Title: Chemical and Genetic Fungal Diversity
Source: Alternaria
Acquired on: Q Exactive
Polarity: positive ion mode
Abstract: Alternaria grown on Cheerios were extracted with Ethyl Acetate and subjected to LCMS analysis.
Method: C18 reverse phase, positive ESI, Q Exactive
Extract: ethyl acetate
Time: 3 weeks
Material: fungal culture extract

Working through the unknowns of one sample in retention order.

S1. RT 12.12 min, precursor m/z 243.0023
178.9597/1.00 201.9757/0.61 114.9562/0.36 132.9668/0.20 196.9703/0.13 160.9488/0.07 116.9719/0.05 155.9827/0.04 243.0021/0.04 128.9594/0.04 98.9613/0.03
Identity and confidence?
Likely inorganic or metal-containing ion.

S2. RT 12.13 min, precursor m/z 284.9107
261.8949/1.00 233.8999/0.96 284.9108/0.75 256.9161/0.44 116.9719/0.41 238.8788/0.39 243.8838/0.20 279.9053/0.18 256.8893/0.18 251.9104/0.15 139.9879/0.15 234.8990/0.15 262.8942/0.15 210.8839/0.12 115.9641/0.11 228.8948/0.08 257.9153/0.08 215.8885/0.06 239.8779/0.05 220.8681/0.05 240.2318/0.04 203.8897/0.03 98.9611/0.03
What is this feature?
Likely inorganic or metal-containing ion.

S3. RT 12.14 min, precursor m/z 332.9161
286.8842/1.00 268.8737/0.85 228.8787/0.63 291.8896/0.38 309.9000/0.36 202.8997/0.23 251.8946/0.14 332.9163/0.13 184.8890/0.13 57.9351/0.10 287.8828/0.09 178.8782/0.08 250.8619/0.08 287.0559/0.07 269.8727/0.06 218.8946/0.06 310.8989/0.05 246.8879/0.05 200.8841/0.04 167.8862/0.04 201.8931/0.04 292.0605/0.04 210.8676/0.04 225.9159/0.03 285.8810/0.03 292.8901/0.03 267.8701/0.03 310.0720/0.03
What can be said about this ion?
Likely inorganic or metal-containing ion.

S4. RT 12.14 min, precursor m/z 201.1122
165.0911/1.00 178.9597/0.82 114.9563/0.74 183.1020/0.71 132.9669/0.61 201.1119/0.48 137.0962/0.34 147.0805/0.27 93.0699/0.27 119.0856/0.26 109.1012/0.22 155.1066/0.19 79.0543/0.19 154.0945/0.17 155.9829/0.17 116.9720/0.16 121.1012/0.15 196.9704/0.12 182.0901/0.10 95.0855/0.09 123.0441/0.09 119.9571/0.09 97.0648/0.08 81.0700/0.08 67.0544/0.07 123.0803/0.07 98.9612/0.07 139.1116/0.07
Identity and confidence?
Ion C10H17O4+, likely [M+H]+ of C10H16O4; structure open.
Peaks:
  m/z 67.0544 C5H7+
  m/z 79.0543 C6H7+
  m/z 81.0700 C6H9+
  m/z 93.0699 C7H9+
  m/z 95.0855 C7H11+
  m/z 97.0648 C6H9O+
  m/z 109.1012 C8H13+ (C2H4O4 lost)
  m/z 119.0856 C9H11+ (CH6O4 lost)
  m/z 123.0441 C7H7O2+ (C3H10O2 lost)
  m/z 123.0803 C8H11O+ (C2H6O3 lost)
  m/z 137.0962 C9H13O+ (CH2O2 + H2O lost)
  m/z 139.1116 C9H15O+ (CH2O3 lost)
  m/z 147.0805 C10H11O+ (3 H2O lost)
  m/z 155.1066 C9H15O2+ (CH2O2 lost)
  m/z 165.0911 C10H13O2+ (2 H2O lost)
  m/z 183.1020 C10H15O3+ (H2O lost)
  m/z 201.1119 C10H17O4+ precursor

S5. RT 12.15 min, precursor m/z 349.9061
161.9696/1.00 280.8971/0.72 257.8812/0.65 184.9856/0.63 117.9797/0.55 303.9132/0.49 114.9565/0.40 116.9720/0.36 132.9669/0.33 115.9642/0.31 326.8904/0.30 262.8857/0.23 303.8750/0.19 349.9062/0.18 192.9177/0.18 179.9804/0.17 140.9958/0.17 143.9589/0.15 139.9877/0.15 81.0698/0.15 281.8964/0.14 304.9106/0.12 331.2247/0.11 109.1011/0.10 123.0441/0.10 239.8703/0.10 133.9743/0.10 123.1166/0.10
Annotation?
Likely inorganic or metal-containing ion.

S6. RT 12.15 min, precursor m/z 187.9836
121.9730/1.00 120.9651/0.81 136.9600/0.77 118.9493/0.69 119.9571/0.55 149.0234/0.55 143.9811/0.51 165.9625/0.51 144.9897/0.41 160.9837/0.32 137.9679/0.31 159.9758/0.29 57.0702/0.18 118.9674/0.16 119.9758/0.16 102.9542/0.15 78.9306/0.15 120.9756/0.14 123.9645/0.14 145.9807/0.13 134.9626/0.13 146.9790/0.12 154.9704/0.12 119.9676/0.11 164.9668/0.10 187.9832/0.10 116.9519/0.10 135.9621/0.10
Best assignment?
Likely inorganic or metal-containing ion.

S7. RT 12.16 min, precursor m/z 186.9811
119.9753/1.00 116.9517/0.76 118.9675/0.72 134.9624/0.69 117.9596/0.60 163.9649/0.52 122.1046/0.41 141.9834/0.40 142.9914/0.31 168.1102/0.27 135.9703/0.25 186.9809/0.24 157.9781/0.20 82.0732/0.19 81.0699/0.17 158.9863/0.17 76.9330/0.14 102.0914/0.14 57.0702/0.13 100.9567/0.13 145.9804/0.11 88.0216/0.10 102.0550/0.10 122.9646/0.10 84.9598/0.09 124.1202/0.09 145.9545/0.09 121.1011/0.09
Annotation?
Likely inorganic or metal-containing ion.

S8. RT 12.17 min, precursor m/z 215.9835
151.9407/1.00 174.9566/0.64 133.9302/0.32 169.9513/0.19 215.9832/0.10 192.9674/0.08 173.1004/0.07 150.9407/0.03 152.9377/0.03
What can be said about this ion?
Likely inorganic or metal-containing ion.

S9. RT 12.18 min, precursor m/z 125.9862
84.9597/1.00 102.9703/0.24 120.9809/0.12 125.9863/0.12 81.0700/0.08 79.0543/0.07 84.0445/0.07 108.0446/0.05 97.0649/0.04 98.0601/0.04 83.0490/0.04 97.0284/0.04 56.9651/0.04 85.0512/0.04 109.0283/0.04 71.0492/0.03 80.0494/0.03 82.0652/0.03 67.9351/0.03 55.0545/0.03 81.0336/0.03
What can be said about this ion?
Probably not a sample metabolite as such: calcium adduct ion, CaC3H4NO2+.

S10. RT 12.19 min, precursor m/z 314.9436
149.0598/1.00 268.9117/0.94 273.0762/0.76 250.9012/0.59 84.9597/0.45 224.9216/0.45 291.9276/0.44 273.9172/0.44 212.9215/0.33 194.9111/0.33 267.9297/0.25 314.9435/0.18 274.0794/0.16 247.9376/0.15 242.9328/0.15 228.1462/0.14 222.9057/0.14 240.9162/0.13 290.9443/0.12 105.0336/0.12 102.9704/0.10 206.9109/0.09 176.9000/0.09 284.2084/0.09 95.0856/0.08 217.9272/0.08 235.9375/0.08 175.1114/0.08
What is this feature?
Likely inorganic or metal-containing ion.

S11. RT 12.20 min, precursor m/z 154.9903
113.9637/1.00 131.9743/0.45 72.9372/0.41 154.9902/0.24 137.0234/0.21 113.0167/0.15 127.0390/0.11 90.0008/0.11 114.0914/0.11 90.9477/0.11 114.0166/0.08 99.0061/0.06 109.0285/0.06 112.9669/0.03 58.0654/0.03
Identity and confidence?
Probably not a sample metabolite as such: iron adduct ion, FeC4H7N2O+.

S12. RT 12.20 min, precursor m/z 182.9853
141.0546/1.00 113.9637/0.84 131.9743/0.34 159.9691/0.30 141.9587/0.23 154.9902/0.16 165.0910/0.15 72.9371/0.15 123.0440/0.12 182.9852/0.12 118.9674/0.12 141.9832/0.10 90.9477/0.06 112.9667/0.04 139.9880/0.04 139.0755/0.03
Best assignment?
Probably not a sample metabolite as such: iron adduct ion, FeC5H7N2O2+.

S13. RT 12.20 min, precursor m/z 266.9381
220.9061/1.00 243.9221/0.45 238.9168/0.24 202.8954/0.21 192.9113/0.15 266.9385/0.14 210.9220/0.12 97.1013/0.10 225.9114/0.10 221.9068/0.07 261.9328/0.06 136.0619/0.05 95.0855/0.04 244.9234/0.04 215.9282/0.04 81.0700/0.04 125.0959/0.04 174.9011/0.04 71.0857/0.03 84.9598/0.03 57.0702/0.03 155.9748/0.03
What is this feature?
Likely inorganic or metal-containing ion.

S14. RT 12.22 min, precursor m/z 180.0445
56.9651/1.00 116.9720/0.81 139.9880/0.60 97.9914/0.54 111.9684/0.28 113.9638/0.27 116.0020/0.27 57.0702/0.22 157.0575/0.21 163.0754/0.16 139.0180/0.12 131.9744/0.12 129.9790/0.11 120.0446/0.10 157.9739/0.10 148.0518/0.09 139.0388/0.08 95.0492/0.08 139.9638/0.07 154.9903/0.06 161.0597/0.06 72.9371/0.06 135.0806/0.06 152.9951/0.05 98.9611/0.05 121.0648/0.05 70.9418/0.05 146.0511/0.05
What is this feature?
Unknown.

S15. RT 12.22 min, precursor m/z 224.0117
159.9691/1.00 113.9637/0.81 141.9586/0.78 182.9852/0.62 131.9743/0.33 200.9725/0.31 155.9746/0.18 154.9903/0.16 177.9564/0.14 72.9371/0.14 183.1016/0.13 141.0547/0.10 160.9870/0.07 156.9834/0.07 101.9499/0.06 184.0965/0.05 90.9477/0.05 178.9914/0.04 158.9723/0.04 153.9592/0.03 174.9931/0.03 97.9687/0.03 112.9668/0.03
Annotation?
Likely inorganic or metal-containing ion.

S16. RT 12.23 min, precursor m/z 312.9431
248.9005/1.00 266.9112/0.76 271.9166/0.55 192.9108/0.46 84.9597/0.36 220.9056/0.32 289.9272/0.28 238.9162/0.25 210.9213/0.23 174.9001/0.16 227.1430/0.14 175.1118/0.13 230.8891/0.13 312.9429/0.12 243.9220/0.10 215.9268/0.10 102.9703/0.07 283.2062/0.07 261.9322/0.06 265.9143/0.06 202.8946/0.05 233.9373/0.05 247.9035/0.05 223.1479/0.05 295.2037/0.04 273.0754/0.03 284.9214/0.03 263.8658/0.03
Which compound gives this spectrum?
Likely inorganic or metal-containing ion.

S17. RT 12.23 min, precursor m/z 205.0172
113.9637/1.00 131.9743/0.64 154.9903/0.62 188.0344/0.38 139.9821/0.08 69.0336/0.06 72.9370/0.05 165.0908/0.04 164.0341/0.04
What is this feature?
Probably not a sample metabolite as such: iron adduct ion, FeC7H9N4+.

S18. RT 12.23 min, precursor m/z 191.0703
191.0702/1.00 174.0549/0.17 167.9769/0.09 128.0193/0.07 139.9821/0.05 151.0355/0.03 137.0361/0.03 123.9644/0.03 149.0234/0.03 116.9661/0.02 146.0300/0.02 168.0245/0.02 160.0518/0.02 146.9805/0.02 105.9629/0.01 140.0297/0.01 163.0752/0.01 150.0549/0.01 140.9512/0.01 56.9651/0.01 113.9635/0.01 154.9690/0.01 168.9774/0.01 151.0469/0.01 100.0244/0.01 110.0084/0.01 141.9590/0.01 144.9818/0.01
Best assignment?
Composition C11H11O3+; not identified further. Another ion of the same compound would help confirm this.

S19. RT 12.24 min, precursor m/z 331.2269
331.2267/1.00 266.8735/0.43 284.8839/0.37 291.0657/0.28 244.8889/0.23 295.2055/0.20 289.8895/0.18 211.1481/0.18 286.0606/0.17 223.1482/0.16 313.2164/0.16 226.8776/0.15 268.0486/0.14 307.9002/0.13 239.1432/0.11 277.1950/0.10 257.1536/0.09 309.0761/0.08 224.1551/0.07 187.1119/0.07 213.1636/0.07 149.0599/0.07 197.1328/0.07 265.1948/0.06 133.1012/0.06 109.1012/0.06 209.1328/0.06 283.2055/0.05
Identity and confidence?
Composition C21H31O3+; not identified further. This scan alone may not settle the call. Some main peaks are unassigned, so the spectrum may be mixed.
